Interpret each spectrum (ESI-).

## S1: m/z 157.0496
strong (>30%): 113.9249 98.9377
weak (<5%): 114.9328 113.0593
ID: Likely inorganic or metal-containing ion. Confidence 0.80. The spectrum may be mixed. Retention time: 16.6 min. Energy setting: 21.5.

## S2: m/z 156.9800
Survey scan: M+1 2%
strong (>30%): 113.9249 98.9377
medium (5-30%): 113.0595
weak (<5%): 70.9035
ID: Likely inorganic or metal-containing ion. Confidence 0.80. Retention time: 16.6 min. Energy setting: 21.5.

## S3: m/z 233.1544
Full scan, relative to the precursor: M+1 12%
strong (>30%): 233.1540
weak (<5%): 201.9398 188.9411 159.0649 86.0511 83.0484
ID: Likely inorganic or metal-containing ion. A better scan would help confirm this. Confidence 0.78. Retention time: 16.6 min. Energy setting: 21.5.

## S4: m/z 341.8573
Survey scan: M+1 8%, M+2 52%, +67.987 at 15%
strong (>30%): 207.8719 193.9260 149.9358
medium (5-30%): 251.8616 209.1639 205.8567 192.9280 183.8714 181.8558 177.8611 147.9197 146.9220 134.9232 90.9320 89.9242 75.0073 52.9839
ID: Likely inorganic or metal-containing ion. Confidence 0.80. Retention time: 16.6 min. Energy setting: 21.5.

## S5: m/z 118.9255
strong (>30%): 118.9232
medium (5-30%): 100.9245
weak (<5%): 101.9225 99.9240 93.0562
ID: Likely inorganic or metal-containing ion. Confidence 0.80. The spectrum may be mixed. Retention time: 16.6 min. Energy setting: 21.5.

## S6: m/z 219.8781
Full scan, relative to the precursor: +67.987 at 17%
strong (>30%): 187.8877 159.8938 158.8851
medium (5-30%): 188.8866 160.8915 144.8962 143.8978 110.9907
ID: Likely inorganic or metal-containing ion. Confidence 0.80. Retention time: 16.6 min. Energy setting: 21.5.

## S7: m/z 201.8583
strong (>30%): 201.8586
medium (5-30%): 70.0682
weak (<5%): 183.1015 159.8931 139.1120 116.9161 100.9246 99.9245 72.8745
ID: Likely inorganic or metal-containing ion. Confidence 0.80. Retention time: 16.6 min. Energy setting: 21.5.

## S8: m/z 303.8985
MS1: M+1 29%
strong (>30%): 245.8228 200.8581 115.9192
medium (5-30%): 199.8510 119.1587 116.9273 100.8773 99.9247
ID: Likely inorganic or metal-containing ion. Confidence 0.80. Retention time: 16.6 min. Energy setting: 21.5.

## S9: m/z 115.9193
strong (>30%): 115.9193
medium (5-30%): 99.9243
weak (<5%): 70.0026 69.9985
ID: Likely inorganic or metal-containing ion. A better scan would help confirm this. Confidence 0.78. Retention time: 16.6 min. Energy setting: 21.5.

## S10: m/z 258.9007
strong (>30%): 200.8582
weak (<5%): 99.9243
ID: Likely inorganic or metal-containing ion. A better scan would help confirm this. Confidence 0.78. Retention time: 16.6 min. Energy setting: 21.5.

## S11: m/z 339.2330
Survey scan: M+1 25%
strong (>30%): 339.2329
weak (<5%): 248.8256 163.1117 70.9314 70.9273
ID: Composition C23H31O2-; not identified further. A better scan would help confirm this. Retention time: 16.6 min. Energy setting: 21.5.

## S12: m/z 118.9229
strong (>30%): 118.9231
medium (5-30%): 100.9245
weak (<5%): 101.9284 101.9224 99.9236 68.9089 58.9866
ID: Likely inorganic or metal-containing ion. Confidence 0.80. The spectrum may be mixed. Retention time: 16.6 min. Energy setting: 21.5.

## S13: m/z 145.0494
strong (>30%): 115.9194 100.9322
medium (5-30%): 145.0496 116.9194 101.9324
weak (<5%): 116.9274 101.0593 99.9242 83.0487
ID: Likely inorganic or metal-containing ion. Confidence 0.80. The spectrum may be mixed. Retention time: 16.6 min. Energy setting: 21.5.

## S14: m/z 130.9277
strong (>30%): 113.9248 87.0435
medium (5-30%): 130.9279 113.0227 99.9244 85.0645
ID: Likely inorganic or metal-containing ion. Confidence 0.80. The spectrum may be mixed. Retention time: 16.6 min. Energy setting: 21.5.

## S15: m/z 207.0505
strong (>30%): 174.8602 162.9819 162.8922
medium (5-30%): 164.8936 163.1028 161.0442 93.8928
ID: Likely inorganic or metal-containing ion. Confidence 0.80. The spectrum may be mixed. Retention time: 16.7 min. Energy setting: 21.5.

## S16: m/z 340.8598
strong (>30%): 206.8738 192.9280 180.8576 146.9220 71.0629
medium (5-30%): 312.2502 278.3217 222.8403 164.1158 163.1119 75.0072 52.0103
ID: Likely inorganic or metal-containing ion. A better scan would help confirm this. Confidence 0.78. The spectrum may be mixed. Retention time: 16.7 min. Energy setting: 21.5.

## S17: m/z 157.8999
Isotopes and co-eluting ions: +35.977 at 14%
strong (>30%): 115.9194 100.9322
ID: Likely inorganic or metal-containing ion. Confidence 0.80. Retention time: 16.7 min. Energy setting: 21.5.

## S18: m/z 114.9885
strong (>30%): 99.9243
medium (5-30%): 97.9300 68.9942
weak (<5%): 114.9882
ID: Likely inorganic or metal-containing ion. A better scan would help confirm this. Confidence 0.78. The spectrum may be mixed. Retention time: 16.7 min. Energy setting: 21.5.

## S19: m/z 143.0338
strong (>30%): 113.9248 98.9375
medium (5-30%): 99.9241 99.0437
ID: Likely inorganic or metal-containing ion. Confidence 0.80. The spectrum may be mixed. Retention time: 16.7 min. Energy setting: 21.5.

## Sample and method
Source: Solanum lycopersicum
Instrument: Thermo Q Exactive Plus Orbitrap
Extract: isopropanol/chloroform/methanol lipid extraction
Method: C30 reversed phase, negative mode
Material: roots
Strain: Moneymaker
Treatment: hypoxia (48 h waterlogging)
Sample: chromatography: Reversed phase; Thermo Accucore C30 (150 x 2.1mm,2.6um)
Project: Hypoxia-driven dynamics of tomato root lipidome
